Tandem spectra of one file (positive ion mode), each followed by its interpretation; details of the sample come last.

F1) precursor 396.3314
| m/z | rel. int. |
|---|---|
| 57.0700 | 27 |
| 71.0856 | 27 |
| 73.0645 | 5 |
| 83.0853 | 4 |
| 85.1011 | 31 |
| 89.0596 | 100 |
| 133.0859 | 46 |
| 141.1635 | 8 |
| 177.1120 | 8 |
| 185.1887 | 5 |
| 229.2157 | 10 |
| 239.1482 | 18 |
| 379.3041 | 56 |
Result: Assigned ions: 379.3041 C20H43O6+, 89.0596 C4H9O2+. Tentatively 2-[2-[2-[2-(2-decoxyethoxy)ethoxy]ethoxy]ethoxy]ethanol, CCCCCCCCCCOCCOCCOCCOCCOCCO or a related isomer (C20H42O6, [M+NH4]+). Likely class: Organooxygen compounds. Confidence 0.52. Eluted at 7.7 min.
Chance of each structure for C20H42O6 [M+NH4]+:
- 2-[2-[2-[2-(2-decoxyethoxy)ethoxy]ethoxy]ethoxy]ethanol, CCCCCCCCCCOCCOCCOCCOCCOCCO, p=52%
- CCCCC(C)CCCCOCCOCCOCCOCCOCCO, p=6%
- CCCCCCC(C)CCOCCOCCOCCOCCOCCO, p=5%
- CC(C)CCCCCCCOCCOCCOCCOCCOCCO, p=4%
- CCCCCC(C)CCCOCCOCCOCCOCCOCCO, p=4%
- something else, p=29%

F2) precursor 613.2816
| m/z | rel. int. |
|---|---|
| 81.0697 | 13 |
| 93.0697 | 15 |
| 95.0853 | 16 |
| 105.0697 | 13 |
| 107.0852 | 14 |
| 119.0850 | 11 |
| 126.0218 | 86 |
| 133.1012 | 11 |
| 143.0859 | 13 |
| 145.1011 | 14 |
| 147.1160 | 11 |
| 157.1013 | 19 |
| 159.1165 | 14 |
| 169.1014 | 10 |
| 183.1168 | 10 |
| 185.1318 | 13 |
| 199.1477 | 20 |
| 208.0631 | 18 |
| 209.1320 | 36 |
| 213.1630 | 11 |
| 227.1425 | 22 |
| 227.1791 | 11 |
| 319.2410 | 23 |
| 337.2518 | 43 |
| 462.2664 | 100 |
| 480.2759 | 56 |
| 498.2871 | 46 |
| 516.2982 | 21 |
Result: Fragment formulas: 516.2982 C26H46NO7S+, 227.1425 C16H19O+, 126.0218 C2H8NO3S+. Tentatively 3-Sulfocholyltaurine, CC(CCC(=O)NCCS(=O)(=O)O)C1CCC2C3C(O)CC4CC(OS(=O)(=O)O)CCC4(C)C3CC(O)C12C or a related isomer (C26H45NO10S2, [M+NH4]+). Confidence 0.52. Eluted at 7.8 min.
Chance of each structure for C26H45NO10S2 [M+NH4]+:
- 3-Sulfocholyltaurine, CC(CCC(=O)NCCS(=O)(=O)O)C1CCC2C3C(O)CC4CC(OS(=O)(=O)O)CCC4(C)C3CC(O)C12C, p=26%
- CC(CCC(=O)NCCS(=O)(=O)O)C1CCC2C3C(OS(=O)(=O)O)CC4CC(O)CCC4(C)C3CC(O)C12C, p=16%
- something else, p=58%

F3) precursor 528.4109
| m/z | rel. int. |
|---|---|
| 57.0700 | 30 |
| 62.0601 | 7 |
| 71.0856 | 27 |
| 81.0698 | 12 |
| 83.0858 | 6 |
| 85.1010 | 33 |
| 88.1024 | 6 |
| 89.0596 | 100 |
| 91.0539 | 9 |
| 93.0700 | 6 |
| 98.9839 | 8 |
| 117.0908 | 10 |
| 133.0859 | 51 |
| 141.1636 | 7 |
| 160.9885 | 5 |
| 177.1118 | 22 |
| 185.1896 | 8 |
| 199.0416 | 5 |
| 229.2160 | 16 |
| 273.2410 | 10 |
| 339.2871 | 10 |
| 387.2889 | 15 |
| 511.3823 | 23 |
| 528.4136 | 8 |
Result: Fragments: 511.3823 C26H55O9+, 133.0859 C6H13O3+, 89.0596 C4H9O2+, 85.1010 C6H13+, 71.0856 C5H11+, 57.0700 C4H9+. Tentatively CCCCCCCCCCOCCOCCOCCOCCOCCOCCOCCOCCO or a related isomer (C26H54O9, [M+NH4]+). Likely class: Organooxygen compounds. Confidence 0.69. Eluted at 7.8 min.
Chance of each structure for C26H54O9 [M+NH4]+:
- CCCCCCCCCCOCCOCCOCCOCCOCCOCCOCCOCCO, p=69%
- something else, p=31%

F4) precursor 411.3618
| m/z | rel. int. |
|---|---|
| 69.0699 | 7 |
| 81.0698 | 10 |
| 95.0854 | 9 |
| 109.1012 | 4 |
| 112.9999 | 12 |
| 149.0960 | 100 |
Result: Likely formula C29H46O ([M+H]+, ion C29H47O+). Likely class: Prenol lipids. Confidence 0.82. Eluted at 7.8 min.
Chance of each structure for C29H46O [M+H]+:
- CC(C)=CCCC(C)CCCC(C)=CCCC1(C)CCc2cc(C)c(C)c(C)c2O1, p=13%
- CC(C)=CCCC(C)=CCCC(C)CCCC1(C)CCc2c(C)cc(C)c(C)c2O1 (in silico), p=7%
- something else, p=80%

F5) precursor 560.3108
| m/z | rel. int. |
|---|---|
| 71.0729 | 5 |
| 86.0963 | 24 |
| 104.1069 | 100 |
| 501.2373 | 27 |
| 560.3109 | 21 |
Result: Probably LPC 18:1, C26H52NO7P, as [M+K]+. Confidence 0.89. Eluted at 7.8 min.

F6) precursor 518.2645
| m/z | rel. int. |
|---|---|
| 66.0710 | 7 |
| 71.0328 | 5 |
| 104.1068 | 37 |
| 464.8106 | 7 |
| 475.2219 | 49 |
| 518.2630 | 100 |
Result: Probably LPE 18:1, C23H46NO7P, as [M+K]+. Another ion of the same compound would help confirm this. Confidence 0.89. Eluted at 7.8 min.

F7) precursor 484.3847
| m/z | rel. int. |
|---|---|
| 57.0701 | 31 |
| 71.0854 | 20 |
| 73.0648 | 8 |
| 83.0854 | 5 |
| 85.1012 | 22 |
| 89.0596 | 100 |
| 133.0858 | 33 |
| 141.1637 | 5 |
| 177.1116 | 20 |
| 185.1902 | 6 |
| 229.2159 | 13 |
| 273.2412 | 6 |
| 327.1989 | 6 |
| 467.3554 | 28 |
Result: Fragments: 467.3554 C24H51O8+, 133.0858 C6H13O3+, 89.0596 C4H9O2+, 85.1012 C6H13+, 71.0854 C5H11+, 57.0701 C4H9+. Tentatively CCCCCCCCCCOCCOCCOCCOCCOCCOCCOCCO or a related isomer (C24H50O8, [M+NH4]+). Confidence 0.67. Eluted at 7.8 min.
Chance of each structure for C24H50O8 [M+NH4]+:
- CCCCCCCCCCOCCOCCOCCOCCOCCOCCOCCO, p=67%
- something else, p=33%

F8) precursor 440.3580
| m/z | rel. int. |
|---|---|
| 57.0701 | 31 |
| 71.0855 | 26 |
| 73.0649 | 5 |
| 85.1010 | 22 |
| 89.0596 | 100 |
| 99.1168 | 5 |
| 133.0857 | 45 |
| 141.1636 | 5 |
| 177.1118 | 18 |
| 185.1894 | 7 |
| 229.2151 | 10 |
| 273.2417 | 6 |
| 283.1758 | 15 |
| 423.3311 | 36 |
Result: Main product ions: 133.0857 C6H13O3+, 89.0596 C4H9O2+. Tentatively CCCCCCCCCCOCCOCCOCCOCCOCCOCCO or a related isomer (C22H46O7, [M+NH4]+). Likely class: Organooxygen compounds. Confidence 0.64. Eluted at 7.7 min.
Chance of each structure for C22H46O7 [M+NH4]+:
- CCCCCCCCCCOCCOCCOCCOCCOCCOCCO, p=64%
- CC(C)CCCCCCCOCCOCCOCCOCCOCCOCCO, p=6%
- something else, p=30%

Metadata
Sample origin: Mus musculus
MS platform: Q Exactive
Data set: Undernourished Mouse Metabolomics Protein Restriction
